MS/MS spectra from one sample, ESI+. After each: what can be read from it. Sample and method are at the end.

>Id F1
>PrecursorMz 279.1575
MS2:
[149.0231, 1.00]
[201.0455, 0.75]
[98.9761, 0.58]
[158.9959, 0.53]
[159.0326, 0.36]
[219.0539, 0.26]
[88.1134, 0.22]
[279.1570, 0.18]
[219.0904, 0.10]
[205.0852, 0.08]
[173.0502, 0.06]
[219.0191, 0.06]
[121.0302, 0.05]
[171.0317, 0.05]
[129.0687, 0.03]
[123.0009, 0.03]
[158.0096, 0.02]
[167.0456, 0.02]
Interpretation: Probably not a sample metabolite as such: calcium adduct ion, CaC10H27N2O4+. Estimated probability 0.73. Retention 402 s.

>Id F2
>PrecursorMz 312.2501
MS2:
[295.2263, 1.00] [C18H31O3+ (NH3 lost)]
[277.2166, 0.35] [C18H29O2+ (H2O + NH3 lost)]
[312.2531, 0.26] [C18H34NO3+ precursor]
[295.1891, 0.14]
[259.2072, 0.08]
[183.0996, 0.07]
[137.0585, 0.07]
[221.1171, 0.06]
[193.1568, 0.05]
[109.0643, 0.05] [C7H9O+]
[167.1435, 0.05] [C11H19O+ (C7H15NO2 lost)]
[137.0916, 0.04]
[175.1492, 0.04]
[88.1124, 0.04]
[241.1928, 0.04]
[165.0928, 0.04]
[133.1018, 0.03]
[119.0860, 0.03]
[253.1269, 0.03]
[151.0741, 0.03]
[270.1783, 0.03]
[211.0678, 0.03]
Interpretation: Ion formula probably C18H34NO3+. Estimated probability 0.77. Retention 404 s.

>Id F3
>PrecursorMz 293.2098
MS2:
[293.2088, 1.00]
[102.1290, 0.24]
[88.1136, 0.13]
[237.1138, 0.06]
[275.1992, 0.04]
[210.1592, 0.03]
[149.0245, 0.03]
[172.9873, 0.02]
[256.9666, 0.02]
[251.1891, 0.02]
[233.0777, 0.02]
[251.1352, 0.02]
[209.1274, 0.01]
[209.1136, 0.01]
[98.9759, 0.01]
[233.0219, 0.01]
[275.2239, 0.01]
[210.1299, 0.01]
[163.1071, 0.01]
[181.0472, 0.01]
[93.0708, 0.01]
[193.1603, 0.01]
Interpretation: Mass differences fit H2O to 275.1992. Formula: undetermined. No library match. Retention 407 s.

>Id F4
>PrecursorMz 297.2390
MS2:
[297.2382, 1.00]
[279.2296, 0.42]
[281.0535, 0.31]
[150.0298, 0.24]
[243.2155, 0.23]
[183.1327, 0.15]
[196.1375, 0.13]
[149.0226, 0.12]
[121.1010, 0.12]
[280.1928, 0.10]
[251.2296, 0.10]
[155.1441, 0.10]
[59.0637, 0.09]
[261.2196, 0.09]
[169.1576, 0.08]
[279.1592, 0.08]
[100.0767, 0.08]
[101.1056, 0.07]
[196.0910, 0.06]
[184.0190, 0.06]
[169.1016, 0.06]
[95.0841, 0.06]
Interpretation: Mass differences fit H2O to 279.2296. Formula: undetermined. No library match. Retention 382 s.

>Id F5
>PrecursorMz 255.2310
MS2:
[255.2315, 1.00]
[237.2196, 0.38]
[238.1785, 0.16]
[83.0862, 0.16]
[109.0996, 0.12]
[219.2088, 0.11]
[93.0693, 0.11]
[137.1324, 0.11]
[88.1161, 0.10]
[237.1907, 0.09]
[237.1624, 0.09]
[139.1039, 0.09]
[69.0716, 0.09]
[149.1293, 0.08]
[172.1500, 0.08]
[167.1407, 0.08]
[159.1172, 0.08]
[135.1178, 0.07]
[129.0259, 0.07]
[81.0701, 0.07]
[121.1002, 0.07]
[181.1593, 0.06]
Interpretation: Composition C16H31O2+; not identified further. Retention 381 s.

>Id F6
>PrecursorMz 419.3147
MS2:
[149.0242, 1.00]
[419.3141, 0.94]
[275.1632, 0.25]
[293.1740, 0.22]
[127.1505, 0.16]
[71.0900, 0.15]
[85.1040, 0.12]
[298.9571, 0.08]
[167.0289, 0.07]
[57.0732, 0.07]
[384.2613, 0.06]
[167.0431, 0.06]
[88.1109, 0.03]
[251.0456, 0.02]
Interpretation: Composition C26H43O4+; not identified further. A better scan would help confirm this. Retention 400 s.

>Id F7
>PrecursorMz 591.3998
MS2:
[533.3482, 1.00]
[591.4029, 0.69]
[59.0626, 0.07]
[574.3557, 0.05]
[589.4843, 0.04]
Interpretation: Tentative formulas, best first: C33H55N2O7+ (56% of fragment height). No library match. Retention 380 s.

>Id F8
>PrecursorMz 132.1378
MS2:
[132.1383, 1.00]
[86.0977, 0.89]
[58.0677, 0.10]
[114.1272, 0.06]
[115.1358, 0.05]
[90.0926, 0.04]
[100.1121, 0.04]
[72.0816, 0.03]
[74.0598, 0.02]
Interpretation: Composition C7H18NO+; not identified further. A better scan would help confirm this. Retention 399 s.

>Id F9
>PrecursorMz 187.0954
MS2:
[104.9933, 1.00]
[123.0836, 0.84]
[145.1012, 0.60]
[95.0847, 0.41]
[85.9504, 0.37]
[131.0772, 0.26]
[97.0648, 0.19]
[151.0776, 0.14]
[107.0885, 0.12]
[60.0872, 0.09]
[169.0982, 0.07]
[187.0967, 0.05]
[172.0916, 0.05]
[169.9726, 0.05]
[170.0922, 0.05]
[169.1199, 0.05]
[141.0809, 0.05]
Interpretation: Small ions: 97.0648 C6H9O+, 95.0847 C7H11+. Formula: undetermined. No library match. Retention 401 s.

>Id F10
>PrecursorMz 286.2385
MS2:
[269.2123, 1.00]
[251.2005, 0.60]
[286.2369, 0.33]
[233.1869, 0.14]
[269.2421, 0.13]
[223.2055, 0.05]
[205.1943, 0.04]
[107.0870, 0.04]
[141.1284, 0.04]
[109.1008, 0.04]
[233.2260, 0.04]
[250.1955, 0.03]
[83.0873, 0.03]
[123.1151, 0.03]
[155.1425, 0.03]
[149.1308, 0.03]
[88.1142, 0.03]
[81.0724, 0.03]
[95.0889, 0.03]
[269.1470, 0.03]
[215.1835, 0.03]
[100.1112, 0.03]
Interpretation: Mass differences fit NH3 to 269.2123, H2O + NH3 to 251.2005. Formula: undetermined. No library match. Retention 382 s.

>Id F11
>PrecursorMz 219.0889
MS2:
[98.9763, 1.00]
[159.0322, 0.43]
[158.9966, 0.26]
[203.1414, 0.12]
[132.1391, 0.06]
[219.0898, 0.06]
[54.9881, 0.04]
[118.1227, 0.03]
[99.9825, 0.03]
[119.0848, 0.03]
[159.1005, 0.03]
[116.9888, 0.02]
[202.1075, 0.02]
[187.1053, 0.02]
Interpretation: Likely metal adduct ion. Estimated probability 0.71. Retention 413 s.

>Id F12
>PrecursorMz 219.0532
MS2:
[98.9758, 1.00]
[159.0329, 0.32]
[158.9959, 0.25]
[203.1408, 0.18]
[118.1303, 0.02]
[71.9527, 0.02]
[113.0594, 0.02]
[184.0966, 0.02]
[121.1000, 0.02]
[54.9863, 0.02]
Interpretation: Likely metal adduct ion. Estimated probability 0.60. Retention 381 s.

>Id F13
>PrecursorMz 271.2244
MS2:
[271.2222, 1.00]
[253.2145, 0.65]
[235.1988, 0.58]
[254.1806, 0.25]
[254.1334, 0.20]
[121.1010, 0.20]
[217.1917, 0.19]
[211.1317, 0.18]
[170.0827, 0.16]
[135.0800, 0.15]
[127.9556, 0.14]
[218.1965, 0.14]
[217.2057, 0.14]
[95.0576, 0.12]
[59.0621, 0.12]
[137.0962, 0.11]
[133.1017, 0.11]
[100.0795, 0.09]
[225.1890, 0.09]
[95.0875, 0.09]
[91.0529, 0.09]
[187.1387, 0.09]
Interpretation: Mass differences fit H2O to 253.2145, 3 H2O to 217.1917. Formula: undetermined. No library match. Retention 381 s.

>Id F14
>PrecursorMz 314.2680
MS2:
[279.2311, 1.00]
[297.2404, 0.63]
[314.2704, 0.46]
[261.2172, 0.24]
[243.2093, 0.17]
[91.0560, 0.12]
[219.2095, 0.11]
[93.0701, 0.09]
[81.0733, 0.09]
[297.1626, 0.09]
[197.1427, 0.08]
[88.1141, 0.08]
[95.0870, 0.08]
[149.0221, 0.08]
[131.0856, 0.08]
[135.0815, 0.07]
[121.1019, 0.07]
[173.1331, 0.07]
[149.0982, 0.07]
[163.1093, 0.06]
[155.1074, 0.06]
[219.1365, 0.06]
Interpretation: Mass differences fit H2O + NH3 to 279.2311. Small ions: 93.0701 C7H9+. Formula: undetermined. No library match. Retention 402 s.

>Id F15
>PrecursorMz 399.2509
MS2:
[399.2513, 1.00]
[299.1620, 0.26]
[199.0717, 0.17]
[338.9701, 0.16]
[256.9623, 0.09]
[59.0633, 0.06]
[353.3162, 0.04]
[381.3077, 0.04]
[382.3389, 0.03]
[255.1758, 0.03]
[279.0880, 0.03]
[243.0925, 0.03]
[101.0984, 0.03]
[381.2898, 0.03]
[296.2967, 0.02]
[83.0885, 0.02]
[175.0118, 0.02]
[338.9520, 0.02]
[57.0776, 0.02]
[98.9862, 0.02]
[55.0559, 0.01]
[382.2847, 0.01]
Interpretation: Tri(butoxyethyl)phosphate, CCCCOCCOP(=O)(OCCOCCCC)OCCOCCCC or a close isomer (C18H39O7P, [M+H]+). Retention 383 s.

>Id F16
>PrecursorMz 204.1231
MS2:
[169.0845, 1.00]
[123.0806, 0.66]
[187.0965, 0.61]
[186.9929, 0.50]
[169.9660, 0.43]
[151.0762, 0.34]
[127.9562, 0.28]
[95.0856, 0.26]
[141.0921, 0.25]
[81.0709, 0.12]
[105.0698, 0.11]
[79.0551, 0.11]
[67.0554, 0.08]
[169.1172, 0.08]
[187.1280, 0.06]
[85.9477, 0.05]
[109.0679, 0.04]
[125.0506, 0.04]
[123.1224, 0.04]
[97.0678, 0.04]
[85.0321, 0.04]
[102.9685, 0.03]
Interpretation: Likely formula C9H14O4 ([M+NH4]+, ion C9H18NO4+). Retention 381 s.

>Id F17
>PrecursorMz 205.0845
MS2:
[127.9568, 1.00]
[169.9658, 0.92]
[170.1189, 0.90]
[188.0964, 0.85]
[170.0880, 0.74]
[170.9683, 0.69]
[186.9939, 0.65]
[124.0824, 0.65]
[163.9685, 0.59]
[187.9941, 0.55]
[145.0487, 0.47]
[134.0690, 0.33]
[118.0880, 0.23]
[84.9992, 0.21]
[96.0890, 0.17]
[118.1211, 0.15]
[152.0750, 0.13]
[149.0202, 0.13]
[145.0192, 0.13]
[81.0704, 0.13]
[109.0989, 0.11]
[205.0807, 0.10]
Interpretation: Ion formula probably C12H13O3+. This spectrum alone may not be enough to confirm it. Much of the strong signal is not assigned to this ion. Retention 381 s.

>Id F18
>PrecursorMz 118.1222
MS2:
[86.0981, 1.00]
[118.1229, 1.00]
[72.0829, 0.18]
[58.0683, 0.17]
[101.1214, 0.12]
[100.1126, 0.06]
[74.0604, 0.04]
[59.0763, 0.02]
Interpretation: Ion formula probably C6H16NO+. This spectrum alone may not be enough to confirm it. Much of the strong signal is not assigned to this ion. Retention 409 s.

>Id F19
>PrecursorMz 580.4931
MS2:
[563.4666, 1.00] [C35H63O5+ (NH3 lost)]
[517.4594, 0.82] [C34H61O3+ (CH5NO2 lost)]
[275.1653, 0.27] [C17H23O3+]
[293.1711, 0.23]
[229.1589, 0.11] [C16H21O+]
[257.1536, 0.10] [C17H21O2+]
[247.1692, 0.09] [C16H23O2+]
[562.5200, 0.08]
[578.6760, 0.08]
[461.3957, 0.06]
[149.0963, 0.06] [C10H13O+]
[254.2536, 0.05]
[191.1031, 0.05]
[201.1642, 0.05] [C15H21+]
[265.1768, 0.05]
[421.3260, 0.04]
[311.1871, 0.04]
[71.0869, 0.04]
[209.1085, 0.03]
[253.2448, 0.03]
Interpretation: Likely formula C35H62O5 ([M+NH4]+, ion C35H66NO5+). Estimated probability 0.88. Retention 406 s.

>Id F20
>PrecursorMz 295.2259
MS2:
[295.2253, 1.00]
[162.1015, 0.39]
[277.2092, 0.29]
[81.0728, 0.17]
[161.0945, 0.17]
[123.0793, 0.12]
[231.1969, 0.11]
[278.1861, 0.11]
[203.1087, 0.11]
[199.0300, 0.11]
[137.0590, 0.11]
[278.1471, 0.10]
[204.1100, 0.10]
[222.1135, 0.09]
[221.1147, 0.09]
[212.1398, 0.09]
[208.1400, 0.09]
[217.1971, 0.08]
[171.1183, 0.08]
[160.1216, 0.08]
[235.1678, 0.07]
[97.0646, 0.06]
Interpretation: Ion formula probably C18H31O3+. Retention 399 s.

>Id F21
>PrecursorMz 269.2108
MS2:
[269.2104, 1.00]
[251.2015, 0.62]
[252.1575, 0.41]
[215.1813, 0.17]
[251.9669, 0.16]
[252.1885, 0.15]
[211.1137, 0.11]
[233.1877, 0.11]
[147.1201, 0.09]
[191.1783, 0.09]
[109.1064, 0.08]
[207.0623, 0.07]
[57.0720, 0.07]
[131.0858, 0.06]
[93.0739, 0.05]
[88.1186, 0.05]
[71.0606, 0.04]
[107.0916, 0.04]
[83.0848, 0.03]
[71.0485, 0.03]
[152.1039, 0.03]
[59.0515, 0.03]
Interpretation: Ion formula probably C16H29O3+. Retention 379 s.

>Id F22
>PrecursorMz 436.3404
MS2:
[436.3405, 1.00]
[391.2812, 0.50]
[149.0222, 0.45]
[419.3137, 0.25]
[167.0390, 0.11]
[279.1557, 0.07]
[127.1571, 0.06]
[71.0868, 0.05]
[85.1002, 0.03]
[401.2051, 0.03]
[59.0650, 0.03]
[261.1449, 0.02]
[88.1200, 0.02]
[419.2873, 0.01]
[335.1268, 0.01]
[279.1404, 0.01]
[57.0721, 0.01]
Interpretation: Ion formula probably C26H46NO4+. This ion alone may not settle the call. Retention 379 s.

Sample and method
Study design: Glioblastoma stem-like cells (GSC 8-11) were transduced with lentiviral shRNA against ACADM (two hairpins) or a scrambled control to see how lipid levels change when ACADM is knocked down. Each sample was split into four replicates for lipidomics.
Sample metadata: material: standard lipid mix; run type: standard
Data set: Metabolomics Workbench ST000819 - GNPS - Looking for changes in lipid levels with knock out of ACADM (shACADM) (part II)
